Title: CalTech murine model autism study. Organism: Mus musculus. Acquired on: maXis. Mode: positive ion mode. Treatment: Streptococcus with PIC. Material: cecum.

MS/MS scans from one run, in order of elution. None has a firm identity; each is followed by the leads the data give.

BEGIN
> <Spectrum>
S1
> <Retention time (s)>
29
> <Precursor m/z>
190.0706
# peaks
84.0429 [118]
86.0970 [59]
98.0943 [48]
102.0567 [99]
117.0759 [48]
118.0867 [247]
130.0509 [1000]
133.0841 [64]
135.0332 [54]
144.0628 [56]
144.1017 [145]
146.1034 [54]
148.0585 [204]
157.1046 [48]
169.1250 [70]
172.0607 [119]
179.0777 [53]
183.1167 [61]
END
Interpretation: Neutral losses: H2O to 172.0607. Small ions: 118.0867 C5H12NO2+, 86.0970 C5H12N+.

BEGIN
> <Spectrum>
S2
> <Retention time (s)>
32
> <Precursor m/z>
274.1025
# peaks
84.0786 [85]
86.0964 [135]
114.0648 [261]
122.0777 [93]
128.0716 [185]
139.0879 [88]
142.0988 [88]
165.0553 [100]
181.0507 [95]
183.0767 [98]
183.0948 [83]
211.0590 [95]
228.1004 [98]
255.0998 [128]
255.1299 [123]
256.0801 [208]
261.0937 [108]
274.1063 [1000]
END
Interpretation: Small ions: 139.0879 C7H11N2O+, 128.0716 C6H10NO2+, 86.0964 C5H12N+.

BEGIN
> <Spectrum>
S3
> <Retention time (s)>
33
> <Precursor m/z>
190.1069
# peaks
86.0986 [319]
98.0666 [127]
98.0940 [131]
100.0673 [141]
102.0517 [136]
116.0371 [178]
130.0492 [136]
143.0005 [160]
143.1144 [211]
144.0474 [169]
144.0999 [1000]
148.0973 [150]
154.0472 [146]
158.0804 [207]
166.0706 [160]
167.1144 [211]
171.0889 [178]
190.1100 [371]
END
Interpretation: Composition C8H16NO4+; not identified further.

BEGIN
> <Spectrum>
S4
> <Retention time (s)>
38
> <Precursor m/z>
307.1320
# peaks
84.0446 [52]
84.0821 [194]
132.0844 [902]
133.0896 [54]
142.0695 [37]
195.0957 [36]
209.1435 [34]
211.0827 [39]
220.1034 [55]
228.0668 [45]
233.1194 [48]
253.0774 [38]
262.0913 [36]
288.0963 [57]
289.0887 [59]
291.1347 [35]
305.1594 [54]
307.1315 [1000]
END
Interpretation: Small ions: 84.0821 C5H10N+, 84.0446 C4H6NO+.

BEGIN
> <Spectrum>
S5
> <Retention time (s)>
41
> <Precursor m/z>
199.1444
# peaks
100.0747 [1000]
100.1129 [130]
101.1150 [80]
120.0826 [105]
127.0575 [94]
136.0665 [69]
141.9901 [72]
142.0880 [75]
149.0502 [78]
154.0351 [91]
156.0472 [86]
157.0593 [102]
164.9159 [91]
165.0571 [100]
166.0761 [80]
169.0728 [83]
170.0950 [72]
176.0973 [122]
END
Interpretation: Best ion formula, uncertain: C10H19N2O2+.

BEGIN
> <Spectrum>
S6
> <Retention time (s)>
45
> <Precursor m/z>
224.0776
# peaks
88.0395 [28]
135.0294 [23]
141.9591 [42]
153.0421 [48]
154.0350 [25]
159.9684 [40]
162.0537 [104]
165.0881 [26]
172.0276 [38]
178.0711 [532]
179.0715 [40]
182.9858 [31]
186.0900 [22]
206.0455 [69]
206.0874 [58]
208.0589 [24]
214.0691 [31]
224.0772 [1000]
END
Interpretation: Likely formula C8H9N5O3 ([M+H]+, ion C8H10N5O3+). This scan alone may not settle the call.

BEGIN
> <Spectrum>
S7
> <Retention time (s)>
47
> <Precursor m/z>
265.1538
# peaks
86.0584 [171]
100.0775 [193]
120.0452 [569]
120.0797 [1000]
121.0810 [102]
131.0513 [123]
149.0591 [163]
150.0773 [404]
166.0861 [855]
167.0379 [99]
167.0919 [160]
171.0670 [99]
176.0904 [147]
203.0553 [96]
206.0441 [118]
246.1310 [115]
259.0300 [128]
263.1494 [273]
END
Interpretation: Best ion formula, uncertain: C14H21N2O3+. Likely class: Carboxylic acids and derivatives.
Possible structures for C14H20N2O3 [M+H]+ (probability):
  2-(5-aminopentanoylamino)-3-phenylpropanoic acid, NCCCCC(=O)NC(Cc1ccccc1)C(=O)O (37%)
  not listed (63%)

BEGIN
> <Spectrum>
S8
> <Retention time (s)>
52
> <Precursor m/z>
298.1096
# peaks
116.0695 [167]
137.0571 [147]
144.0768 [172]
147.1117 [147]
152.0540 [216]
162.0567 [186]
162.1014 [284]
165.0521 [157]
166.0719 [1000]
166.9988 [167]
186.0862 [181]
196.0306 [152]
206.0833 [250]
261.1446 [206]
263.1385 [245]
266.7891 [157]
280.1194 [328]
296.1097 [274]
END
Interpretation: Small ions: 147.1117 C6H15N2O2+, 116.0695 C5H10NO2+.

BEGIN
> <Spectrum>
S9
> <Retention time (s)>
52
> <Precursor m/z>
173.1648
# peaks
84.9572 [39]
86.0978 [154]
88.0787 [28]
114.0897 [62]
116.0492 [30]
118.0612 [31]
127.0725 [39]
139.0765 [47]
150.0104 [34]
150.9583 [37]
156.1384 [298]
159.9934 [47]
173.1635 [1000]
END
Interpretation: Likely formula C9H20N2O ([M+H]+, ion C9H21N2O+).

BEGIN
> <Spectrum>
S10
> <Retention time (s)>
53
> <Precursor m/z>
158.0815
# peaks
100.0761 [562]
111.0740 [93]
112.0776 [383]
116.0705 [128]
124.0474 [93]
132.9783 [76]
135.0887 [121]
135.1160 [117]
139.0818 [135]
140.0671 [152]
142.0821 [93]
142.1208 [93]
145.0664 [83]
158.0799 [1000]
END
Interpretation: Likely formula C7H11NO3 ([M+H]+, ion C7H12NO3+).

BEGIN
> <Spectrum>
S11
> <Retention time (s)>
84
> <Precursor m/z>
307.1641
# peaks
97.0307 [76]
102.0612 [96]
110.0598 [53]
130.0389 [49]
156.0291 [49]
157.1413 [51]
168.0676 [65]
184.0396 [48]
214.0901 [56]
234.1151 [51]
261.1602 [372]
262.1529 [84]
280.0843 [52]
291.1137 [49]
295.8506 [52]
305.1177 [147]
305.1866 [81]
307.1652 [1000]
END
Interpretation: Neutral losses: CH2O2 to 261.1602.

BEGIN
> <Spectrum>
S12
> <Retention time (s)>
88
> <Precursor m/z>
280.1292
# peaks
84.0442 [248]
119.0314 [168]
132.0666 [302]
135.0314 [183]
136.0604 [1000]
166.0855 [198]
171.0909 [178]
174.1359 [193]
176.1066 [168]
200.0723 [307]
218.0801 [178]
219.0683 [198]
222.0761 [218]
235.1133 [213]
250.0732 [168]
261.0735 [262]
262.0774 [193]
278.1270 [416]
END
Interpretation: Small ions: 84.0442 C4H6NO+.

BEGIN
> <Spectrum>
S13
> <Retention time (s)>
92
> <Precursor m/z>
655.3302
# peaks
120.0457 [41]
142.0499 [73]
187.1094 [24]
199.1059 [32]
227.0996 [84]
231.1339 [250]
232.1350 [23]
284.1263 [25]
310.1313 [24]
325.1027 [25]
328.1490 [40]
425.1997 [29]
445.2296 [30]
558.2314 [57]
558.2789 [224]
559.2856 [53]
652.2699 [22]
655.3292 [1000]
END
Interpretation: Assigned ions: 558.2789 C24H40N5O10+, 445.2296 C19H33N4O8+, 227.0996 C5H15N4O6+, 142.0499 C6H8NO3+, 120.0457 C7H6NO+. Likely formula C29H46N6O11 ([M+H]+, ion C29H47N6O11+). Likely class: Carboxylic acids and derivatives.
Possible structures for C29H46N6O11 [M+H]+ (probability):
  CC(C)C(NC(=O)C1CC(O)CN1C(=O)C(NC(=O)C1CC(O)CN1C(=O)C1CC(O)CN1C(=O)C1CCCN1)C(C)O)C(=O)O (in silico) (16%)
  not listed (84%)

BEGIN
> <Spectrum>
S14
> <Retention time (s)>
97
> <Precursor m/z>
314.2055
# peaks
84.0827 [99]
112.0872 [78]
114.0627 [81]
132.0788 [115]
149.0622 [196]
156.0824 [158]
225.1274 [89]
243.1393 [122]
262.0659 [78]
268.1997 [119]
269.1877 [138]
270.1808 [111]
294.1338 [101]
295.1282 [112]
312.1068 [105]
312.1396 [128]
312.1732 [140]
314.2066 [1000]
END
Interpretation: Best ion formula, uncertain: C15H28N3O4+. This scan alone may not settle the call.

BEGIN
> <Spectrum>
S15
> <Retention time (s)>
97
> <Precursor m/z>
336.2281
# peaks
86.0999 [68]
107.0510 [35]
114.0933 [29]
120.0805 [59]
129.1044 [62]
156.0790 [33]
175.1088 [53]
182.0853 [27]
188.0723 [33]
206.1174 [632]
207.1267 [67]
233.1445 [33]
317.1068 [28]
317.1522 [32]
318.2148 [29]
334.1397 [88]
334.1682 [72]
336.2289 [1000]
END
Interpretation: Likely formula C18H29N3O3 ([M+H]+, ion C18H30N3O3+). Likely class: Phenols. This scan alone may not settle the call.
Possible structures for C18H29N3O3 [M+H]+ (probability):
  CC(=O)NCCCCNCCCNC(=O)CCc1ccc(O)cc1 (in silico) (20%)
  not listed (80%)

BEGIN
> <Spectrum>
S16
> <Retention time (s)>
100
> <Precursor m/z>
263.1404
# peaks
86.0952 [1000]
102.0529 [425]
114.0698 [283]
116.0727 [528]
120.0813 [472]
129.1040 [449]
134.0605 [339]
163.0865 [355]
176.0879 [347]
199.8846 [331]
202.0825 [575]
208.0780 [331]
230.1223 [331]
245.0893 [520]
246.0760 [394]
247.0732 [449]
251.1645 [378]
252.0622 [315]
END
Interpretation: Small ions: 120.0813 C8H10N+, 86.0952 C5H12N+.

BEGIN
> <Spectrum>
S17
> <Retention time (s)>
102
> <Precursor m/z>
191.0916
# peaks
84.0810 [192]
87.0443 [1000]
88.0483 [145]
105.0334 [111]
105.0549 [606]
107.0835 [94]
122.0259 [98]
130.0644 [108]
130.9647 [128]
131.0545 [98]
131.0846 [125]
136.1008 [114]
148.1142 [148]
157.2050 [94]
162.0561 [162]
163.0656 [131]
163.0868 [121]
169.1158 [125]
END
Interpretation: Small ions: 105.0549 C4H9O3+, 87.0443 C4H7O2+, 84.0810 C5H10N+.

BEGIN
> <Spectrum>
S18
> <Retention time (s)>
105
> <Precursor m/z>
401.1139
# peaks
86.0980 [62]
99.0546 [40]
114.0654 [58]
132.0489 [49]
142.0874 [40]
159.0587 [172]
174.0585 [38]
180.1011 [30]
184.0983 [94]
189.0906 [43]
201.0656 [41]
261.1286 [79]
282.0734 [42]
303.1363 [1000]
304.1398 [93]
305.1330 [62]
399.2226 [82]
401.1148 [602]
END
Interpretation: [M+H]+ of C13H25N2O8PS; best candidate, uncertain: S-acetylphosphopantotheine, CC(=O)SCCNC(=O)CCNC(=O)C(O)C(C)(C)COP(=O)(O)O. Likely class: Carboxylic acids and derivatives.
Possible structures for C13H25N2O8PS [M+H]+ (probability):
  S-acetylphosphopantotheine, CC(=O)SCCNC(=O)CCNC(=O)C(O)C(C)(C)COP(=O)(O)O (61%)
  CC(=O)SCCNC(=O)CCNC(=O)C(O)CC(C)(C)OP(=O)(O)O (3%)
  not listed (36%)

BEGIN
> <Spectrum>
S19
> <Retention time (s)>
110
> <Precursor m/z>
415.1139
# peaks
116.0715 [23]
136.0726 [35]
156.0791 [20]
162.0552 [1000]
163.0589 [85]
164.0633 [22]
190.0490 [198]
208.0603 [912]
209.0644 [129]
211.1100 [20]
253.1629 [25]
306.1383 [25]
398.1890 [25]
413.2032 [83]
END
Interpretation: Fragment formulas: 208.0603 C10H10NO4+, 162.0552 C9H8NO2+. Best ion formula, uncertain: C20H19N2O8+.

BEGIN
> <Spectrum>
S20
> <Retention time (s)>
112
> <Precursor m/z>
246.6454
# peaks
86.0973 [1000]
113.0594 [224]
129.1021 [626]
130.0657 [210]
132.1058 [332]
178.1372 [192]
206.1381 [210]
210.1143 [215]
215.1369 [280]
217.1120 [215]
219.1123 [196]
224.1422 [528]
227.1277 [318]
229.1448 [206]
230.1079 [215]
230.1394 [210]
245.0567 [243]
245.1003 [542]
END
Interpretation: No confident match or formula.

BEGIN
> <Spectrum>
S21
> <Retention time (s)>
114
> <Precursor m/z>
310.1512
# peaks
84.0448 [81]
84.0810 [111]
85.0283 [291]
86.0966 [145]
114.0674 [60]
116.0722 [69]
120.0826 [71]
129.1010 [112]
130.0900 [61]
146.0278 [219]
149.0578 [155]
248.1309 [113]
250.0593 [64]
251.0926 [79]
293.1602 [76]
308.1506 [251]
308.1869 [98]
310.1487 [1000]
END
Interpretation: Small ions: 86.0966 C5H12N+, 85.0283 C4H5O2+, 84.0810 C5H10N+.

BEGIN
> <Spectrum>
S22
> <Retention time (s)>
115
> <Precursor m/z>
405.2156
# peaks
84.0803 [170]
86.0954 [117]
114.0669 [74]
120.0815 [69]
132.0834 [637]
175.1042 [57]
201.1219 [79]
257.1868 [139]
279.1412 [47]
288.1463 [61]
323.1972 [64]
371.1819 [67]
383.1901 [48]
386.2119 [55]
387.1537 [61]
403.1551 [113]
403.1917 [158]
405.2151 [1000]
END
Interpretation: Formula candidates: C17H33N4O5S+ (score 0.16, explains 57%). Small ions: 120.0815 C8H10N+, 86.0954 C5H12N+, 84.0803 C5H10N+.

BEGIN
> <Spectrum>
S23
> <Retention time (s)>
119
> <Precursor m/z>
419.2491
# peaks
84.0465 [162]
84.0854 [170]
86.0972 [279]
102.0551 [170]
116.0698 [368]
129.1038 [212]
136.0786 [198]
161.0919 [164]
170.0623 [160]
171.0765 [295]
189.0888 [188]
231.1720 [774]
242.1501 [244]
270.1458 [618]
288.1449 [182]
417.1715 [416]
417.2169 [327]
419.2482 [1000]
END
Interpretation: Small ions: 116.0698 C5H10NO2+, 102.0551 C4H8NO2+, 86.0972 C5H12N+.

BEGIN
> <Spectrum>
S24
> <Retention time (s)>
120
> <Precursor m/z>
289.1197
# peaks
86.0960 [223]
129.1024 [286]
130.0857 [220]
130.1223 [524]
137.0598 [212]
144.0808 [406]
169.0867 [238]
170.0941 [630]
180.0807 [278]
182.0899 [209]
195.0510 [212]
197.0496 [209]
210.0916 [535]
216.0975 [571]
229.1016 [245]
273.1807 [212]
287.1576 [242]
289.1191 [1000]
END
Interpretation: Small ions: 144.0808 C10H10N+, 86.0960 C5H12N+.

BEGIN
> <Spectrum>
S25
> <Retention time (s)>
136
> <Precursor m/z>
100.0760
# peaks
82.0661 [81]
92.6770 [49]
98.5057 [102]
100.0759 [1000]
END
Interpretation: Best ion formula, uncertain: C5H10NO+. Another ion of the same compound would help confirm this.
